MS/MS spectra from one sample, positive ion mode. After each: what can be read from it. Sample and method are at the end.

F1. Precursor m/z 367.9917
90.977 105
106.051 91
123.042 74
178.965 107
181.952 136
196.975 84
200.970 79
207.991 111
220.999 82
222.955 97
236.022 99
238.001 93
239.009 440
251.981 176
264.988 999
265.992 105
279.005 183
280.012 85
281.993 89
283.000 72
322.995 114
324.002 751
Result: Reads as metal adduct ion. (p = 0.78). Retention 320 s.

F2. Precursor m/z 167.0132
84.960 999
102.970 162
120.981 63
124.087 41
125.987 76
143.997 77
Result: Reads as inorganic or metal-containing ion. (p = 0.80). Retention 320 s.

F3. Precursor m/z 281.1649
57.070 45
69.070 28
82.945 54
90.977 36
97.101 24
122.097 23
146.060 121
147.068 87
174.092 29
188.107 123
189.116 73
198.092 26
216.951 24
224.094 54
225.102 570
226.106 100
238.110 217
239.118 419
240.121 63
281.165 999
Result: Mass differences fit C3H6 to 239.118, C4H8 to 225.102. Ion formula probably C18H21N2O+. (p = 0.73). Retention 322 s.

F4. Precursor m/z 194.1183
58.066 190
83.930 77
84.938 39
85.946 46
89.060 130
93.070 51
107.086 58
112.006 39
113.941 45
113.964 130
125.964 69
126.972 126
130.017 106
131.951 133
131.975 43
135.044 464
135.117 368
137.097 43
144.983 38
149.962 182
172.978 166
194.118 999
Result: Mass differences fit C3H9N to 135.044. C11H16NO2+; most likely C11H15NO2 as [M+H]+. No structure assigned. A better scan would help confirm this. (p = 0.77). Retention 323 s.

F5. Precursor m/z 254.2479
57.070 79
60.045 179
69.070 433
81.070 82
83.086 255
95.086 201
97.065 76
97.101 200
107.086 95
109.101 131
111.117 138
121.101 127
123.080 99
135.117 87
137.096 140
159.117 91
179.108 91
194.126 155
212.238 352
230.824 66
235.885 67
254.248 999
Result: Mass differences fit C2H2O to 212.238. Peaks explained: 212.238 C14H30N+, 83.086 C6H11+, 69.070 C5H9+. C16H32NO+; most likely C16H31NO as [M+H]+. No structure assigned. (p = 0.85). Retention 324 s.
Chance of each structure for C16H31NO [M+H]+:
  N-[(E)-tetradec-2-enyl]acetamide, CCCCCCCCCCCC=CCNC(C)=O (22%)
  other (78%)

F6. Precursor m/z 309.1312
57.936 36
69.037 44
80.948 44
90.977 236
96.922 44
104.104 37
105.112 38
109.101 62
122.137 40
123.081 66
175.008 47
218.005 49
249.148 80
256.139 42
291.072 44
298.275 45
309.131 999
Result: Ion formula probably C14H22NaO6+. This ion alone may not settle the call. Retention 324 s.

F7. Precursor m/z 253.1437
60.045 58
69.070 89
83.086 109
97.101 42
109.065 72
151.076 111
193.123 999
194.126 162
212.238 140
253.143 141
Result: Mass differences fit C2H4O2 to 193.123. C14H21O4+; most likely C14H20O4 as [M+H]+. No structure assigned. (p = 0.89). Retention 326 s.

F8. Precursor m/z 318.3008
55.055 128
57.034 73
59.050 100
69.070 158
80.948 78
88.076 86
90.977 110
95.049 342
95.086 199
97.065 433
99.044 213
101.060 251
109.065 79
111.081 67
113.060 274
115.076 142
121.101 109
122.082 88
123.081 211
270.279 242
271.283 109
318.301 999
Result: Ion formula probably C18H40NO3+. (p = 0.77). Retention 326 s.

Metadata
Source: Rattus norvegicus
Instrument: Q Exactive
Sex: female
Data set: Nicotine Feeding Response Metabolomics
Repository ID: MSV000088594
